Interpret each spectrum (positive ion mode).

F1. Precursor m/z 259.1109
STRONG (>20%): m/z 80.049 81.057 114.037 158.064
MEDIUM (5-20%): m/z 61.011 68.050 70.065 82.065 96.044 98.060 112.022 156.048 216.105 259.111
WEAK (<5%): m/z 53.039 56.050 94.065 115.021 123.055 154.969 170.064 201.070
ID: By mass alone: 98.060 C5H8NO+, 96.044 C5H6NO+, 82.065 C5H8N+, 80.049 C5H6N+, 70.065 C4H8N+, 68.050 C4H6N+. tR 797 s.

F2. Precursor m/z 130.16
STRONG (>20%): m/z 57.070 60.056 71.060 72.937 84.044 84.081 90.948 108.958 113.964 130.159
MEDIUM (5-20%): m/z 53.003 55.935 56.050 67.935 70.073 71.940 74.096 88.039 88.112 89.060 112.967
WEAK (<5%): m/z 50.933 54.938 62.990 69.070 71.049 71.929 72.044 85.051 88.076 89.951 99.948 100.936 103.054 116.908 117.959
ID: By mass alone: 88.112 C5H14N+, 74.096 C4H12N+, 57.070 C4H9+. tR 798 s.

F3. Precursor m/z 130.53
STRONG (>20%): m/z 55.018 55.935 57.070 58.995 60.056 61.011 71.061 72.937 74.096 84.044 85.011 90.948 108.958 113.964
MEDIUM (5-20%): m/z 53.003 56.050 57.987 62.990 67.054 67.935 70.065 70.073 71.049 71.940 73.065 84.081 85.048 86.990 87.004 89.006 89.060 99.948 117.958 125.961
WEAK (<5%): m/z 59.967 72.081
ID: Reads as inorganic or metal-containing ion. tR 802 s.

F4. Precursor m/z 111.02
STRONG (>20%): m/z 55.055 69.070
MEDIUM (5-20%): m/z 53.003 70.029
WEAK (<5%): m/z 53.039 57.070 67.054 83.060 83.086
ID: Unknown. tR 802 s.

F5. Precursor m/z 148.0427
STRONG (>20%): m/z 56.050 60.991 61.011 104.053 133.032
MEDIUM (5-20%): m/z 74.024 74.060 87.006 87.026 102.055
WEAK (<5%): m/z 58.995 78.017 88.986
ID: By mass alone: 102.055 C4H8NO2+, 74.060 C3H8NO+, 74.024 C2H4NO2+, 56.050 C3H6N+. tR 802 s.

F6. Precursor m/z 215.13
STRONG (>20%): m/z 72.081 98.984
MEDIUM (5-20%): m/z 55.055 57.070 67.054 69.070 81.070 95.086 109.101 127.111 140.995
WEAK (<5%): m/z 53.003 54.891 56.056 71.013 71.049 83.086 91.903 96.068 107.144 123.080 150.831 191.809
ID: By mass alone: 109.101 C8H13+, 95.086 C7H11+, 81.070 C6H9+, 72.081 C4H10N+, 69.070 C5H9+, 67.054 C5H7+, 57.070 C4H9+, 55.055 C4H7+. tR 804 s.

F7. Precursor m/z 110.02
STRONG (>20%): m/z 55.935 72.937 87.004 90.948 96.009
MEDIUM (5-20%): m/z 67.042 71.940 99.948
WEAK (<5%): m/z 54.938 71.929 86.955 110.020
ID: Reads as inorganic or metal-containing ion. tR 804 s.

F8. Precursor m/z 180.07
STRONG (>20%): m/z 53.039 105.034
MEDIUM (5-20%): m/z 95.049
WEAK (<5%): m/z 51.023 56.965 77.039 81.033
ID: Unknown. tR 806 s.

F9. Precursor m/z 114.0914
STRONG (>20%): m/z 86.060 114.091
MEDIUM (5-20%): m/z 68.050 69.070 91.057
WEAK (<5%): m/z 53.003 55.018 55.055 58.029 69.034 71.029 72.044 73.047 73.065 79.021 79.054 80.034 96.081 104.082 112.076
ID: By mass alone: 96.081 C6H10N+, 86.060 C4H8NO+, 73.065 C4H9O+, 72.044 C3H6NO+, 69.070 C5H9+, 69.034 C4H5O+, 68.050 C4H6N+, 58.029 C2H4NO+, 55.055 C4H7+. tR 806 s.

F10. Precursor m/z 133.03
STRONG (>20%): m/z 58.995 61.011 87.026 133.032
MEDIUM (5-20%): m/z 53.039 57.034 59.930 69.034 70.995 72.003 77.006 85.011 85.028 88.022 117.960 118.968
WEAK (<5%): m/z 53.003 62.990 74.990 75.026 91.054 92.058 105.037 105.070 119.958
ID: By mass alone: 85.028 C4H5O2+, 69.034 C4H5O+, 57.034 C3H5O+, 53.039 C4H5+. tR 807 s.

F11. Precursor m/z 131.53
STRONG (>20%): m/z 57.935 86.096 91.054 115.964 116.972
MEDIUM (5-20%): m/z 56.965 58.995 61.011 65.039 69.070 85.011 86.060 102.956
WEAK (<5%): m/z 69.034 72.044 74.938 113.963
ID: Not annotated. tR 809 s.

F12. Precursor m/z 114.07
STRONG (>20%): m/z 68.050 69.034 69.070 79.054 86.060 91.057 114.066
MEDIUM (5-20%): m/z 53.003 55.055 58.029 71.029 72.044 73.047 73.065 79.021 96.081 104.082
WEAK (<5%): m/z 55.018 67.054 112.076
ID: No annotation. tR 811 s.

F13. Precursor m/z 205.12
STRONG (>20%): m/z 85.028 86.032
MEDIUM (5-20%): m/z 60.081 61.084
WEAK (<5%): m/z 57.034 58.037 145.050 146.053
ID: By mass alone: 85.028 C4H5O2+, 60.081 C3H10N+. Often a marker: 85.028 (the acylcarnitine marker); isomers are possible. tR 812 s.

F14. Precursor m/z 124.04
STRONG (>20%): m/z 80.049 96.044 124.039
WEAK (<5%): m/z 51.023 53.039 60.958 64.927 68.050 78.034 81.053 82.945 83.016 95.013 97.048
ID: By mass alone: 96.044 C5H6NO+, 80.049 C5H6N+, 78.034 C5H4N+, 53.039 C4H5+. tR 813 s.

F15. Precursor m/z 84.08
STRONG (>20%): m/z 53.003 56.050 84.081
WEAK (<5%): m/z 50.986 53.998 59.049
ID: By mass alone: 56.050 C3H6N+. tR 816 s.

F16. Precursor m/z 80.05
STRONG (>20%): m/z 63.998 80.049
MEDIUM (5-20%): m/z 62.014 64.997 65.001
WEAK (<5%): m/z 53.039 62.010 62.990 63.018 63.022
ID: By mass alone: 53.039 C4H5+. tR 817 s.

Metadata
MS platform: Q Exactive
Study design: Reference metabolite standards were measured by pHILIC and HILIC LC-MS and MS/MS for metabolite identification. Standards were split into three mixtures to limit solubility, co-elution and isomer problems.
Material: metabolite standard mixture 3 (sugars, organic acids, phosphates, nucleotides)
Run type: standard
Method: MS/MS fragmentation, positive mode
Dataset: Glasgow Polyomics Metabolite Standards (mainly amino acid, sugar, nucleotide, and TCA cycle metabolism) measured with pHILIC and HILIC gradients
